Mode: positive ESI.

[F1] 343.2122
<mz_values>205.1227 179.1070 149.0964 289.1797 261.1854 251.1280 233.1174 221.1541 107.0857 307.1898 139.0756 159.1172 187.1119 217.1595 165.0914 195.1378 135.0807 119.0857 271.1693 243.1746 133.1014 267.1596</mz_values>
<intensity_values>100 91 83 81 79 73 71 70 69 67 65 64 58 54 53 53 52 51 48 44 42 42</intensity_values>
<ann>"" "C11H15O2+ loss of C7H16O4" "C10H13O+ loss of C8H18O5" "C18H25O3+ loss of 3 H2O" "C17H25O2+ loss of CH6O4" "" "" "C14H21O2+ loss of C4H10O4" "C8H11+" "C18H27O4+ loss of 2 H2O" "C8H11O2+" "C12H15+ loss of C6H16O6" "C13H15O+ loss of C5H16O5" "C15H21O+ loss of C3H10O5" "C10H13O2+ loss of C8H18O4" "C12H19O2+ loss of C6H12O4" "C9H11O+" "C9H11+" "C18H23O2+ loss of H8O4" "C17H23O+ loss of CH8O5" "C10H13+" "C15H23O4+ loss of C3H8O2"</ann>
ID: Likely formula C18H30O6 ([M+H]+, ion C18H31O6+). Retention 328 s.

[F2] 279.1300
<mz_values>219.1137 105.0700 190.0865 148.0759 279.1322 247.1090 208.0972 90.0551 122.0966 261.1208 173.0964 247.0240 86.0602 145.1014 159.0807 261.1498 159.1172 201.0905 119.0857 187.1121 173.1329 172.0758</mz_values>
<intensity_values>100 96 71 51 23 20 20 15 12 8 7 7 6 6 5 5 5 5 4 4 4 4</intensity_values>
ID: By mass alone: 122.0966 C8H12N+, 105.0700 C8H9+, 90.0551 C3H8NO2+, 86.0602 C4H8NO+. Retention 331 s.

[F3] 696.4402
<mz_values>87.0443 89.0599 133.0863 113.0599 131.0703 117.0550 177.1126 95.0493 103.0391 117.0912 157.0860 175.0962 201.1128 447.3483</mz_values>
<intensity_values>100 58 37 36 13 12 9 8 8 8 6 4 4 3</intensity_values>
<ann>"C4H7O2+" "C4H9O2+" "C6H13O3+" "C6H9O2+" "C6H11O3+" "C5H9O3+" "C8H17O4+" "C6H7O+" "C4H7O3+" "C6H13O2+" "C8H13O3+" "" "" ""</ann>
ID: [M+NH4]+ of C30H62O16; best candidate, uncertain: HO-PEG15-OH, OCCOCCOCCOCCOCCOCCOCCOCCOCCOCCOCCOCCOCCOCCOCCO. Retention 329 s.
Possible structures for C30H62O16 [M+NH4]+ (probability): HO-PEG15-OH, OCCOCCOCCOCCOCCOCCOCCOCCOCCOCCOCCOCCOCCOCCOCCO (54%); COC(COCCOCCOCCOCCOCCOCCOCCOCCOCCOCCOCCOCCOCCO)OC (in silico) (3%); none of these (43%)

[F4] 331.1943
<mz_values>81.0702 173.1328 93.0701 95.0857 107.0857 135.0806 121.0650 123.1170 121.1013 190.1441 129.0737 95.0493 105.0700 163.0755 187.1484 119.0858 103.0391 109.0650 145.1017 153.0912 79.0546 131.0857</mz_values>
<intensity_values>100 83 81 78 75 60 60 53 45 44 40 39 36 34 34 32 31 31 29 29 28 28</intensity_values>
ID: Candidate ion formulas, none certain: C17H31O4S+, score 0.67. If right, neutral C17H30O4S, [M+H]+. If C17H31O4S+: fragments: 187.1484 C14H19+, 173.1328 C13H17+, 163.0755 C10H11O2+, 153.0912 C9H13O2+, 145.1017 C11H13+, 135.0806 C9H11O+, 131.0857 C10H11+, 129.0737 C7H13S+, 123.1170 C9H15+, 121.1013 C9H13+, 121.0650 C8H9O+, 119.0858 C9H11+, 109.0650 C7H9O+, 107.0857 C8H11+, 105.0700 C8H9+, 103.0391 C4H7O3+, 95.0857 C7H11+, 95.0493 C6H7O+, 93.0701 C7H9+, 81.0702 C6H9+, 79.0546 C6H7+. Retention 324 s.

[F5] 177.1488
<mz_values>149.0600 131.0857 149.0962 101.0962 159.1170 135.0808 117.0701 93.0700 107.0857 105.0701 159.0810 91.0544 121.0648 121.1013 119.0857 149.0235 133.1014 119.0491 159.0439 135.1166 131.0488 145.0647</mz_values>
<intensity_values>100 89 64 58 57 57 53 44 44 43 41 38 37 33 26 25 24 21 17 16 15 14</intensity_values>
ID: Likely formula C9H20O3 ([M+H]+, ion C9H21O3+). Some main peaks are unassigned, so the spectrum may be mixed. Retention 334 s.

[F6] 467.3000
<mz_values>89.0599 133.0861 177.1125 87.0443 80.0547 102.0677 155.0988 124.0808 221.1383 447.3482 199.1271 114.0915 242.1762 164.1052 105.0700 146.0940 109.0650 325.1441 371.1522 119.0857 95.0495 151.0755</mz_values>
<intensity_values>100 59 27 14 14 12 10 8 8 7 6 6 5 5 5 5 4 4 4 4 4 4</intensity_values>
<ann>"" "" "" "C4H7O2+" "" "" "" "" "" "" "" "" "" "" "C8H9+" "" "C7H9O+" "" "" "" "" ""</ann>
ID: Ion formula probably C26H43O7+. A better scan would help confirm this. Retention 324 s.

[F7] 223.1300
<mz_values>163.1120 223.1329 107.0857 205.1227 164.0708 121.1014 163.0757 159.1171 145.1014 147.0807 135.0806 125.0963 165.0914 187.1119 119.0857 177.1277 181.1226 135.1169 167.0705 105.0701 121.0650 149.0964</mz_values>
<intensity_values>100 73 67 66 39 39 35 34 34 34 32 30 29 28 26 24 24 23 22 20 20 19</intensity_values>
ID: By mass alone: 149.0964 C10H13O+, 125.0963 C8H13O+. Retention 335 s.

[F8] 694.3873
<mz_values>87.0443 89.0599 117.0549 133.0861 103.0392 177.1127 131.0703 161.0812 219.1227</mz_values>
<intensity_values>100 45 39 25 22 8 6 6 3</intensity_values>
<ann>"C4H7O2+" "C4H9O2+" "C5H9O3+" "C6H13O3+" "C4H7O3+" "C8H17O4+" "C6H11O3+" "C7H13O4+" ""</ann>
ID: [M+NH4]+ of C29H56O17; best candidate, uncertain: COC(=O)COCCOCCOCCOCCOCCOCCOCCOCCOCCOCCOCCOCCOCC(=O)O. Class: Carboxylic acids and derivatives. Retention 330 s.
Possible structures for C29H56O17 [M+NH4]+ (probability): COC(=O)COCCOCCOCCOCCOCCOCCOCCOCCOCCOCCOCCOCCOCC(=O)O (60%); none of these (40%)

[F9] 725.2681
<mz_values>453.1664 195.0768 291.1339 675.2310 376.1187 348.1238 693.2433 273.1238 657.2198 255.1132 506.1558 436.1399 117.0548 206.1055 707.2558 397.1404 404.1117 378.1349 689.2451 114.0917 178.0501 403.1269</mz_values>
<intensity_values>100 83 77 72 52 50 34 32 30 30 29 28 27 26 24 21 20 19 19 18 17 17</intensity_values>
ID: Losses from the precursor: H2O to 707.2558, CH4O to 693.2433, 2 H2O to 689.2451. By mass alone: 117.0548 C5H9O3+, 114.0917 C6H12NO+. Candidate ion formulas, none certain: C35H41N4O13+, score 0.16. Retention 330 s.

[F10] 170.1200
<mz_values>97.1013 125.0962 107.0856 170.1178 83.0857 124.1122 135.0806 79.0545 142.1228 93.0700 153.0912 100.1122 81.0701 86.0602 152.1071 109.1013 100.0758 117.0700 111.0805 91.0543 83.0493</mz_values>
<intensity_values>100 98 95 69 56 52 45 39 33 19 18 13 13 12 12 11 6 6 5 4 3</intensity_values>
<ann>"C7H13+ loss of C2H3NO2" "C8H13O+ loss of CH3NO" "C8H11+ loss of CH5NO2" "C9H16NO2+ (precursor)" "C6H11+ loss of C3H5NO2" "C8H14N+ loss of CH2O2" "C9H11O+ loss of H2O + NH3" "C6H7+ loss of C3H9NO2" "C8H16NO+ loss of CO" "C7H9+ loss of C2H7NO2" "C9H13O2+ loss of NH3" "C6H14N+ loss of C3H2O2" "C6H9+ loss of C3H7NO2" "C4H8NO+ loss of C5H8O" "C9H14NO+ loss of H2O" "C8H13+ loss of CH3NO2" "C5H10NO+ loss of C4H6O" "C9H9+ loss of 2 H2O + NH3" "C7H11O+ loss of C2H5NO" "" ""</ann>
ID: Likely formula C9H15NO2 ([M+H]+, ion C9H16NO2+). Retention 333 s.

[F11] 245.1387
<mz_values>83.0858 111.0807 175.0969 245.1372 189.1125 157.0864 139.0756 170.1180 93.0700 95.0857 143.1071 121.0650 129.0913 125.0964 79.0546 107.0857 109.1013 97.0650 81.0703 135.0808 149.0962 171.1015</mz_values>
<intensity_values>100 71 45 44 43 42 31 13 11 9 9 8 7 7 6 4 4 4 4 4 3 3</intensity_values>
<ann>"C6H11+ loss of C6H10O5" "C7H11O+ loss of C5H10O4" "C8H15O4+ loss of C4H6O" "C12H21O5+ (precursor)" "C9H17O4+ loss of C3H4O" "C8H13O3+ loss of C4H8O2" "C8H11O2+ loss of C4H10O3" "" "C7H9+ loss of C5H12O5" "C7H11+ loss of C5H10O5" "C8H15O2+ loss of C4H6O3" "C8H9O+ loss of C4H12O4" "C7H13O2+ loss of C5H8O3" "C8H13O+ loss of C4H8O4" "C6H7+ loss of C6H14O5" "" "" "" "" "" "" ""</ann>
ID: Likely formula C12H20O5 ([M+H]+, ion C12H21O5+). Retention 333 s.

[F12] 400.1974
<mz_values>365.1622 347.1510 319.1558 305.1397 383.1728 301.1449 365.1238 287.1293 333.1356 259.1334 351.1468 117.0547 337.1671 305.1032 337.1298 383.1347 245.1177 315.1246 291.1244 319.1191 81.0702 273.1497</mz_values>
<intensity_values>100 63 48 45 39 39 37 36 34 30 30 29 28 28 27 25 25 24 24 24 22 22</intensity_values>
<ann>"" "C19H23O6+ loss of 2 H2O + NH3" "C18H23O5+ loss of CH7NO3" "C17H21O5+ loss of C2H9NO3" "" "C18H21O4+ loss of CH9NO4" "" "C17H19O4+ loss of C2H11NO4" "" "C16H19O3+ loss of C3H11NO5" "" "C5H9O3+" "" "C16H17O6+ loss of C3H13NO2" "C17H21O7+ loss of C2H9NO" "" "" "C18H19O5+ loss of CH11NO3" "C16H19O5+ loss of C3H11NO3" "C17H19O6+ loss of C2H11NO2" "C6H9+" "C17H21O3+ loss of C2H9NO5"</ann>
ID: Likely formula C19H26O8 ([M+NH4]+, ion C19H30NO8+). Retention 328 s.

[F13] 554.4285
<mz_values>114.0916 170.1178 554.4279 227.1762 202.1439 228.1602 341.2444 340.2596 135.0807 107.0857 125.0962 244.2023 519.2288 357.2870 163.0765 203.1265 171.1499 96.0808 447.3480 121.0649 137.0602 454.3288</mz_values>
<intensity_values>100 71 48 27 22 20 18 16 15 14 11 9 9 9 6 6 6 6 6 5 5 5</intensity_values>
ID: By mass alone: 171.1499 C9H19N2O+, 170.1178 C9H16NO2+, 135.0807 C9H11O+, 125.0962 C8H13O+, 121.0649 C8H9O+, 114.0916 C6H12NO+, 107.0857 C8H11+, 96.0808 C6H10N+. Candidate ion formulas, none certain: C29H56N5O5+, score 0.20. Retention 332 s.

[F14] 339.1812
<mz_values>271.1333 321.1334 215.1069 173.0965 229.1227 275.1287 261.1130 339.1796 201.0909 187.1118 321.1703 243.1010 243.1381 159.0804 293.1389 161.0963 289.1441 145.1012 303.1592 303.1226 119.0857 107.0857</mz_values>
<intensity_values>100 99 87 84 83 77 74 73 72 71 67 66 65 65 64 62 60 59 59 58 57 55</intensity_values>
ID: Probably not a sample metabolite as such: calcium adduct ion, CaC12H31N2O6+. Retention 325 s.

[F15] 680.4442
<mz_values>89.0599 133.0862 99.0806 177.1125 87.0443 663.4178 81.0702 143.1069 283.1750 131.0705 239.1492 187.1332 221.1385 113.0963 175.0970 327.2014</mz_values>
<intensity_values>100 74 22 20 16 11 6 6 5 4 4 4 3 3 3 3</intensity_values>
<ann>"C4H9O2+" "C6H13O3+" "C6H11O+" "C8H17O4+" "C4H7O2+" "C30H63O15+ loss of NH3" "C6H9+" "C8H15O2+" "C12H27O7+" "C6H11O3+" "" "" "" "" "" ""</ann>
ID: [M+NH4]+ of C30H62O15; a weak lead is OCCOCCOCCOCCOCCOCCOCCCCOCCOCCOCCOCCOCCOCCOCCO or something close to it. Class: Organooxygen compounds. Retention 336 s.
Possible structures for C30H62O15 [M+NH4]+ (probability): CCOCCOCCOCCOCCOCCOCCOCCOCCOCCOCCOCCOCCOCCOCCO (30%); OCCOCCOCCOCCOCCOCCOCCCCOCCOCCOCCOCCOCCOCCOCCO (17%); none of these (53%)

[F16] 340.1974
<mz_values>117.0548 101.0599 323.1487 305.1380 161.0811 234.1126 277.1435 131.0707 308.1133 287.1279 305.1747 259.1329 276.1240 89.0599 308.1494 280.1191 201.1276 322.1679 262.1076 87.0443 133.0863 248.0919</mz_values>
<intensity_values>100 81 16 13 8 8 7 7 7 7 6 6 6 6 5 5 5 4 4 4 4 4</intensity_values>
<ann>"C5H9O3+" "C5H9O2+" "" "" "C7H13O4+ loss of C7H17NO4" "" "" "C6H11O3+" "" "" "" "" "" "C4H9O2+" "" "" "" "" "" "C4H7O2+" "C6H13O3+" ""</ann>
ID: Likely formula C14H26O8 ([M+NH4]+, ion C14H30NO8+). Retention 335 s.

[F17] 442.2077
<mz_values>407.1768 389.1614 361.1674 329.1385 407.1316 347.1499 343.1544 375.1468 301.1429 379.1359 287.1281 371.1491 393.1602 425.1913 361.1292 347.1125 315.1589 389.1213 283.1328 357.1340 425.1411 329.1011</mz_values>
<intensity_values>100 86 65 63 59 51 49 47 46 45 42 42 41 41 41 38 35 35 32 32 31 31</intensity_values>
<ann>"" "C21H25O7+ loss of 2 H2O + NH3" "" "C19H21O5+ loss of C2H11NO4" "" "C19H23O6+ loss of C2H9NO3" "C20H23O5+ loss of CH9NO4" "" "C18H21O4+ loss of C3H11NO5" "" "" "C21H23O6+ loss of H9NO3" "" "" "C19H21O7+ loss of C2H11NO2" "C18H19O7+ loss of C3H13NO2" "C19H23O4+ loss of C2H9NO5" "" "C18H19O3+ loss of C3H13NO6" "C20H21O6+ loss of CH11NO3" "" "C18H17O6+ loss of C3H15NO3"</ann>
ID: Ion formula C21H32NO9+; adduct and structure open. Retention 331 s.

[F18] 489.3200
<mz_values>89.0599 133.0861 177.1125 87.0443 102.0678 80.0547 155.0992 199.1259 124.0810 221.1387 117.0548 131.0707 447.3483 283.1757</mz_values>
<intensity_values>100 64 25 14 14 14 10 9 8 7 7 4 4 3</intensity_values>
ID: By mass alone: 133.0861 C6H13O3+, 117.0548 C5H9O3+, 89.0599 C4H9O2+, 87.0443 C4H7O2+. Commonly read as 133.0861 (polyethylene glycol unit), 89.0599 (polyethylene glycol unit), though other structures fit. Retention 329 s.

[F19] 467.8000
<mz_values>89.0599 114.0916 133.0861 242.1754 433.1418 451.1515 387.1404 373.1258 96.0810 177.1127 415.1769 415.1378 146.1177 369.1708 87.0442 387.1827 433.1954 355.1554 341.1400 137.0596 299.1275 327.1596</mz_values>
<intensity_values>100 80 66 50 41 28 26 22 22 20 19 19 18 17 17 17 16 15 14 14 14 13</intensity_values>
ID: By mass alone: 146.1177 C7H16NO2+, 133.0861 C6H13O3+, 114.0916 C6H12NO+, 96.0810 C6H10N+, 89.0599 C4H9O2+, 87.0442 C4H7O2+. Commonly read as 133.0861 (polyethylene glycol unit), 89.0599 (polyethylene glycol unit), though other structures fit. Retention 324 s.

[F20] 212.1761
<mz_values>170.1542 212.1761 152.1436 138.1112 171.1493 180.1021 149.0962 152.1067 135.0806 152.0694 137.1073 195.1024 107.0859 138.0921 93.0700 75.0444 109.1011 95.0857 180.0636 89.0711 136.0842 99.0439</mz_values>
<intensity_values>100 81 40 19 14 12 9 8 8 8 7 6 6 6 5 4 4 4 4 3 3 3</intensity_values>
<ann>"C10H20NO+ loss of CH2N2" "C11H22N3O+ (precursor)" "C10H18N+ loss of CH4N2O" "" "C9H19N2O+ loss of C2H3N" "" "" "C9H14NO+ loss of C2H8N2" "" "" "C8H13N2+ loss of C3H9NO" "" "C8H11+ loss of C3H11N3O" "C8H12NO+ loss of C3H10N2" "C7H9+ loss of C4H13N3O" "" "" "" "" "" "" ""</ann>
ID: Ion formula probably C11H22N3O+. A better scan would help confirm this. Retention 331 s.

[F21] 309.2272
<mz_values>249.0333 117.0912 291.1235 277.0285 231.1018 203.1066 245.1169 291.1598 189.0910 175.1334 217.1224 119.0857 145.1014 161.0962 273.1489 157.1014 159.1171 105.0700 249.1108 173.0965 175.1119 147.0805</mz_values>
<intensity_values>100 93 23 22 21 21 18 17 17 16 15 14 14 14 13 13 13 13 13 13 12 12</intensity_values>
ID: Ion formula C15H33O6+; adduct and structure open. Retention 323 s.

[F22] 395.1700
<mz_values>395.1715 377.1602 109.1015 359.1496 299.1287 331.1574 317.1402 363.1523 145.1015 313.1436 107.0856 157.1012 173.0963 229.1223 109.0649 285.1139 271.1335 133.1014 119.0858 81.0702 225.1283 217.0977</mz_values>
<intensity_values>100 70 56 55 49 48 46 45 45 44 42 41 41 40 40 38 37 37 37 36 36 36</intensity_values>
<ann>"C20H27O8+ (precursor)" "C20H25O7+ loss of H2O" "C8H13+" "C20H23O6+ loss of 2 H2O" "C18H19O4+ loss of C2H8O4" "" "C18H21O5+ loss of C2H6O3" "" "C11H13+" "C19H21O4+ loss of CH6O4" "C8H11+" "C12H13+" "C12H13O+" "C15H17O2+ loss of C5H10O6" "C7H9O+" "C17H17O4+ loss of C3H10O4" "C17H19O3+ loss of C3H8O5" "C10H13+" "C9H11+" "C6H9+" "C16H17O+ loss of C4H10O7" ""</ann>
ID: Likely formula C20H26O8 ([M+H]+, ion C20H27O8+). Retention 333 s.

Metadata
Source given for the study: environmental samples
Mass spectrometer: Q Exactive
Preparation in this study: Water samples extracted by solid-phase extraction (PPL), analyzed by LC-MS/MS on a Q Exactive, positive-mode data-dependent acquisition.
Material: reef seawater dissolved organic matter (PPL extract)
Extract: solid-phase extraction (PPL)
Setting: coral reef, Moorea
Dataset: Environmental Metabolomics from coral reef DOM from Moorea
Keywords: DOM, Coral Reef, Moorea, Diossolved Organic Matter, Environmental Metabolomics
